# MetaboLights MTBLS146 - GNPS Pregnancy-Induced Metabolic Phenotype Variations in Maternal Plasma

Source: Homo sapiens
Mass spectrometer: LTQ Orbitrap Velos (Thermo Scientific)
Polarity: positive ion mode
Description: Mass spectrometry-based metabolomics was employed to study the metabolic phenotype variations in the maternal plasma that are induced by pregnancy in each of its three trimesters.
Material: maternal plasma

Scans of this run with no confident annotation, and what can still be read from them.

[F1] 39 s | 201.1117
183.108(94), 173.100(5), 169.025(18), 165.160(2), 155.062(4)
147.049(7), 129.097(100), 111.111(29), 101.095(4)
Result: Tentative composition C10H17O4+. This scan alone may not settle the call. Much of the strong signal is not assigned to this ion.

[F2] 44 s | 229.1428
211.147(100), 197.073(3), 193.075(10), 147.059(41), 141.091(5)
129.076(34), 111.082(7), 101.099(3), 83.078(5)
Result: Tentative composition C12H21O4+. This scan alone may not settle the call. Much of the strong signal is not assigned to this ion.

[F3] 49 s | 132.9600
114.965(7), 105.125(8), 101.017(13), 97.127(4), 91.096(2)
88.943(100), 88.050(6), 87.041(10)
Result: Reads as inorganic or metal-containing ion. This scan alone may not settle the call. Estimated probability 0.78.

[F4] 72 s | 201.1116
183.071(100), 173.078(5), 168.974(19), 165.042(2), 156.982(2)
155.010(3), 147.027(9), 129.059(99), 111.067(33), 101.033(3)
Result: Tentative composition C10H17O4+. This scan alone may not settle the call. Much of the strong signal is not assigned to this ion.

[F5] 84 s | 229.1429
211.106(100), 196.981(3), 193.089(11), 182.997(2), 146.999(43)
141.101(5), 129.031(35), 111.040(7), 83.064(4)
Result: Tentative composition C12H21O4+. This scan alone may not settle the call. Much of the strong signal is not assigned to this ion.

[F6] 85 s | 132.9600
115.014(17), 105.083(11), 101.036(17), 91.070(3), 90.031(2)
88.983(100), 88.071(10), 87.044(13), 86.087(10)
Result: Reads as inorganic or metal-containing ion. This scan alone may not settle the call. Estimated probability 0.78.

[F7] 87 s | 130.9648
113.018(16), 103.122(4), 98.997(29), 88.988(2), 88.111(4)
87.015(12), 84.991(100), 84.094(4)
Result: Reads as inorganic or metal-containing ion. This scan alone may not settle the call. Estimated probability 0.73.

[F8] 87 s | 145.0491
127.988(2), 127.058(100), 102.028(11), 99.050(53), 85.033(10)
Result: Tentative composition C6H9O4+. This scan alone may not settle the call. Much of the strong signal is not assigned to this ion.
